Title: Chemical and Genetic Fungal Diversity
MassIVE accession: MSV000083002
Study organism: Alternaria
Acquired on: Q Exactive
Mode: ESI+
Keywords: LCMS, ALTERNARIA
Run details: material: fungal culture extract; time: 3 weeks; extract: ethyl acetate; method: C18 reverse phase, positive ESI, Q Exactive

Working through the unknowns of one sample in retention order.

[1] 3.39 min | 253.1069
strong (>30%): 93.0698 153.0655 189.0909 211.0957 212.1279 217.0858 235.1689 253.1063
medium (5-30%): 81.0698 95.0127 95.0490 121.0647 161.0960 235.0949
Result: Neutral losses: 2 H2O to 217.0858, C2H2O to 211.0957, CH2O2 + H2O to 189.0909, C5H8O4 to 121.0647. Main product ions: 217.0858 C13H13O3+, 189.0909 C12H13O2+. Ion formula probably C13H17O5+.

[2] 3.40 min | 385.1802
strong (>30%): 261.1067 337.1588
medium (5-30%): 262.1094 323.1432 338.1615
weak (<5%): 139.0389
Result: Main product ions: 337.1588 C12H22N6NaO4+, 323.1432 C11H20N6NaO4+. Ion formula probably C13H26N6NaO6+.
Possible structures for C13H26N6O6 [M+Na]+ (probability): COCN(COC)c1nc(N(CO)CO)nc(N(COC)COC)n1 (0.32); COCN(CO)c1nc(N(CO)COC)nc(N(COC)COC)n1 (0.12); other (0.56)

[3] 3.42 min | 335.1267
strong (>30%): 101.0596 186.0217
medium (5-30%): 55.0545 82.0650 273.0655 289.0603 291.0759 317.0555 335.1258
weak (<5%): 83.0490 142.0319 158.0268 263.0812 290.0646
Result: Low-mass fragments fit 101.0596 C5H9O2+, 82.0650 C5H8N+, 55.0545 C4H7+. Candidate ion formulas, none certain: C13H23N2O6S+, score 0.83. The first would be C13H22N2O6S as [M+H]+.

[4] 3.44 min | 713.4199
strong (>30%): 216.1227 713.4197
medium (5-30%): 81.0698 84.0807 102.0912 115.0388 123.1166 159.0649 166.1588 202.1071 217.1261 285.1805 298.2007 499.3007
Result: Fragments: 298.2007 C16H28NO4+, 216.1227 C10H18NO4+, 123.1166 C9H15+. Ion formula probably C36H61N2O12+.

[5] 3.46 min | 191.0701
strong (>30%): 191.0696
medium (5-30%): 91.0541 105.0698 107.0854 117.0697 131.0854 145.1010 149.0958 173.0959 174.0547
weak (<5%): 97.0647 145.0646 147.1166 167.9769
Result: Neutral losses: CH2O2 to 145.0646, C2H2O3 to 117.0697, C3H2O3 to 105.0698. Ion formula probably C11H11O3+. This scan alone may not settle the call.

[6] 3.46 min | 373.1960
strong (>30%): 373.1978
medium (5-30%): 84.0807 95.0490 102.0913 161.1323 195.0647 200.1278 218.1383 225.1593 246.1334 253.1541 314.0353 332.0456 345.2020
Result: Neutral losses: CO to 345.2020. Ion formula probably C17H29N2O7+.

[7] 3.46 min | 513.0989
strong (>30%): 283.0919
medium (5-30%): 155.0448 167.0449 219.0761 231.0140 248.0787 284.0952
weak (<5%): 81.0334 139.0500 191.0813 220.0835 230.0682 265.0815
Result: Peaks explained: 219.0761 C11H11N2O3+, 167.0449 C7H7N2O3+, 155.0448 C6H7N2O3+. C21H25N2O9S2+; most likely C21H24N2O9S2 as [M+H]+. No structure assigned.
Possible structures for C21H24N2O9S2 [M+H]+ (probability): Pretrichodermamide F, COc1ccc(C2SSC34CC5(O)C(O)C=CC(O)C5ON3C(=O)C2N(C)C4=O)c(O)c1OC (0.21); other (0.79)

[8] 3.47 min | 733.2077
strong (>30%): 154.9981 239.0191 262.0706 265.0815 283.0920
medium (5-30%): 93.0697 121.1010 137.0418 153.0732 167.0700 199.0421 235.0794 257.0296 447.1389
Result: Low-mass fragments fit 121.1010 C9H13+, 93.0697 C7H9+.

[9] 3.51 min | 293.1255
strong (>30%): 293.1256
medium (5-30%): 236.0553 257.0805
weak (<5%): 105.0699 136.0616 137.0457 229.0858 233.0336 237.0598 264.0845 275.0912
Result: Tentatively Quinolactacin A, CCC(C)C1N=C(O)c2c1n(C)c1ccccc1c2=O (C16H18N2O2, [M+Na]+). Likely class: Quinolines and derivatives.
Possible structures for C16H18N2O2 [M+Na]+ (probability): Quinolactacin A, CCC(C)C1N=C(O)c2c1n(C)c1ccccc1c2=O (0.58); Quinolactacin E, CC(C)CC1NC(=O)c2c1n(C)c1ccccc1c2=O (0.09); other (0.33)

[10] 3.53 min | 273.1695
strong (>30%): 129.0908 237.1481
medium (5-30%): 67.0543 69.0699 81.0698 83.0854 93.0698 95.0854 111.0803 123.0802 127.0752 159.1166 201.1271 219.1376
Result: Neutral losses: 2 H2O to 237.1481, 3 H2O to 219.1376. Ion formula probably C14H25O5+.

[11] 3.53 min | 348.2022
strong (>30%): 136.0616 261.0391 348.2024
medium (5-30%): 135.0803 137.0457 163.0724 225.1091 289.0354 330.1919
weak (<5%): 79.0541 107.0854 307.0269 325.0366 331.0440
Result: Neutral losses: H2O to 330.1919. Peaks explained: 330.1919 C17H24N5O2+, 137.0457 C5H5N4O+, 136.0616 C5H6N5+, 135.0803 C9H11O+. Ion formula probably C17H26N5O3+.

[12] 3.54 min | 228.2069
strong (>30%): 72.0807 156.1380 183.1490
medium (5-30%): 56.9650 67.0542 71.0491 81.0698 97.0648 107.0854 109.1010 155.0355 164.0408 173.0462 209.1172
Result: Neutral losses: C2H7N to 183.1490. The ion is C12H26N3O+. This scan alone may not settle the call.

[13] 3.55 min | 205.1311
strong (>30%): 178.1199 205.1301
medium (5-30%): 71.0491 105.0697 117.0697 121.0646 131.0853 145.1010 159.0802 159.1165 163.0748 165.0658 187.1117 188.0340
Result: Neutral losses: HCN to 178.1199. Ion formula probably C10H18N2NaO+. This scan alone may not settle the call.

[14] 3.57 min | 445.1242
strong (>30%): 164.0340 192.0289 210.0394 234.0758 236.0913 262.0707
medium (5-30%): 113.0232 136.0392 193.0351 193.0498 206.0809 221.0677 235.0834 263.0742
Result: Low-mass fragments fit 113.0232 C5H5O3+. Candidate ion formulas, none certain: C21H21N2O9+, score 0.20.

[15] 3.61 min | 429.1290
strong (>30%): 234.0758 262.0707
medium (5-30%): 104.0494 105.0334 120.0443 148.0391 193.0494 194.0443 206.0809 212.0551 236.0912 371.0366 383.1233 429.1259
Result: Neutral losses: CH2O2 to 383.1233. C21H21N2O8+; most likely C21H20N2O8 as [M+H]+. No structure assigned. Likely class: Coumarins and derivatives.
Possible structures (probability): COc1ccc2cc(N(C)C(=O)C3=NOC4C5OC5C=CC4(O)C3)c(=O)oc2c1OC as [M+H]+ (0.18); Trichodermamide C, COc1ccc2cc(N(C)C(=O)C3=NOC4C(O)C=CC(O)C4(O)C3)c(=O)oc2c1OC as [M+H-H2O]+ (0.05); COc1ccc2cc(N(C)C(=O)C3=NOC4C=CC5OC5C4(O)C3)c(=O)oc2c1OC as [M+H]+ (0.03); other (0.74)

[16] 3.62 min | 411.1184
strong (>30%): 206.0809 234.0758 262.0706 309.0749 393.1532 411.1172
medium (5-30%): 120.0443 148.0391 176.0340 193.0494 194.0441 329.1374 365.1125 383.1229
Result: Neutral losses: CO to 383.1229, CH2O2 to 365.1125. Fragments: 262.0706 C13H12NO5+, 234.0758 C12H12NO4+. The ion is C21H19N2O7+.
Possible structures (probability): COc1ccc2cc(N(C)C(=O)C3=NOC4C5OC5C=CC4(O)C3)c(=O)oc2c1OC as [M+H-H2O]+ (0.20); COc1ccc2cc(N(C)C(=O)C3=NOC4C(=C3)C=CC3OC34)c(=O)oc2c1OC as [M+H]+ (in silico) (0.13); COc1ccc2cc(N(C)C(=O)C3=NOC4C=CC5OC5C4(O)C3)c(=O)oc2c1OC as [M+H-H2O]+ (0.08); Trichodermamide F, COc1ccc2cc(N(C)C(=O)C3=NOC4C(=C3)C=CC(O)C4O)c(=O)oc2c1OC as [M+H-H2O]+ (0.06); other (0.53)

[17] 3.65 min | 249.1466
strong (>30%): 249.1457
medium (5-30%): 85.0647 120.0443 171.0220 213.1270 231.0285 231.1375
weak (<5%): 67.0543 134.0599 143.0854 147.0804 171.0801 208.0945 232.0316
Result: Ion formula probably C13H22NaO3+. Another ion of the same compound would help confirm this.

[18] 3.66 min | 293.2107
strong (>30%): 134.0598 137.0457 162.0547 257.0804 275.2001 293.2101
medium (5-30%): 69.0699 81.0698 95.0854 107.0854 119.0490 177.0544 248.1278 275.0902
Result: Neutral losses: H2O to 275.2001. Ion formula probably C18H29O3+.

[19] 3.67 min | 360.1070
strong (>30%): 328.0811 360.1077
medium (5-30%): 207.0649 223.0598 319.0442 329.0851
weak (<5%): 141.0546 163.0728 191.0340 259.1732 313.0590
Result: Neutral losses: CH4O to 328.0811. C18H18NO7+; most likely C18H17NO7 as [M+H]+. No structure assigned.
Possible structures for C18H17NO7 [M+H]+ (probability): COC(=O)c1cc(Oc2ccc(C(=O)OC)cc2N)cc(C(=O)OC)c1 (0.43); other (0.57)

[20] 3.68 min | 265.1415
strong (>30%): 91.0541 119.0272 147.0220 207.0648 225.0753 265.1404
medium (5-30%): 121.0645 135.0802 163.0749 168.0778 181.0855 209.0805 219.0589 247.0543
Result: Ion formula probably C13H22NaO4+. Another ion of the same compound would help confirm this. Some main peaks are unassigned, so the spectrum may be mixed.

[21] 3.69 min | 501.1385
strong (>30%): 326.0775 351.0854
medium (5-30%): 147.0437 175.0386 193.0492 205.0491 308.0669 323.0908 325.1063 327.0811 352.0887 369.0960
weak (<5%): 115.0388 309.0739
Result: Neutral losses: C5H8O4 to 369.0960, C6H8O6 to 325.1063. C25H25O11+; most likely C25H24O11 as [M+H]+. No structure assigned.

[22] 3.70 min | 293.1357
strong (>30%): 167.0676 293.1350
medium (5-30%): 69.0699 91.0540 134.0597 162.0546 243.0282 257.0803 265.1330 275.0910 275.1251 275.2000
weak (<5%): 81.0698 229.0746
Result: Neutral losses: H2O to 275.1251. Peaks explained: 167.0676 C7H12NaO3+, 91.0540 C7H7+. Ion formula probably C14H22NaO5+.

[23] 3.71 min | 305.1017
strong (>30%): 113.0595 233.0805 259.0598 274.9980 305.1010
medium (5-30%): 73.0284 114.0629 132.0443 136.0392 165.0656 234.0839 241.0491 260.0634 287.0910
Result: Neutral losses: H2O to 287.0910, C2H6O to 259.0598. Ion formula probably C16H17O6+.

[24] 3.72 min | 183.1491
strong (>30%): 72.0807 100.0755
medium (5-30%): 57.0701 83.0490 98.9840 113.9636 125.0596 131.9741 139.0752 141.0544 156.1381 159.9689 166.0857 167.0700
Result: Neutral losses: HCN to 156.1381. Ion formula probably C10H19N2O+. Another ion of the same compound would help confirm this.

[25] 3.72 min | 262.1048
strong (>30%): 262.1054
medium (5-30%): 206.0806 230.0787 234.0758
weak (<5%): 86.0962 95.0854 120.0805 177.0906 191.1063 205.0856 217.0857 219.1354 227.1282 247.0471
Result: Neutral losses: CH4O to 230.0787. Ion formula probably C12H17NNaO4+. This scan alone may not settle the call.
Possible structures for C12H17NO4 [M+Na]+ (probability): Dihydroisoflavipucine, Cc1cc2c(c(=O)[nH]1)OC(C(O)CC(C)C)O2 (0.12); other (0.88)

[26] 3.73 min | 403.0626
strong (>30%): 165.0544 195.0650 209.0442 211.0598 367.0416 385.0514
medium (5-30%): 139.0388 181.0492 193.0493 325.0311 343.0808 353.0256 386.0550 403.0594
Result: Neutral losses: H2O to 385.0514, 2 H2O to 367.0416. Ion formula probably C17H16NaO10+.

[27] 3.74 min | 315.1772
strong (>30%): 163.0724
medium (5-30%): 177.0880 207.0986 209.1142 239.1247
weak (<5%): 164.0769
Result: Ion formula probably C12H23N6O4+. Another ion of the same compound would help confirm this.

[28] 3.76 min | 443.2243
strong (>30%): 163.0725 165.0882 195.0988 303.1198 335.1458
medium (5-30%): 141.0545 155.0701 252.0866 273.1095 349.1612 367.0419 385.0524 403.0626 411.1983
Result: Neutral losses: CH4O to 411.1983. Low-mass fragments fit 155.0701 C8H11O3+, 141.0545 C7H9O3+.

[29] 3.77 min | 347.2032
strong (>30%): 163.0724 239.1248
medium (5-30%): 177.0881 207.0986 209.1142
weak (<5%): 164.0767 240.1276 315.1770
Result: Tentatively COCNc1nc(N(COC)COC)nc(N(COC)COC)n1 (C13H26N6O5, [M+H]+). Likely class: Triazines.
Possible structures for C13H26N6O5 [M+H]+ (probability): COCNc1nc(N(COC)COC)nc(N(COC)COC)n1 (0.69); other (0.31)
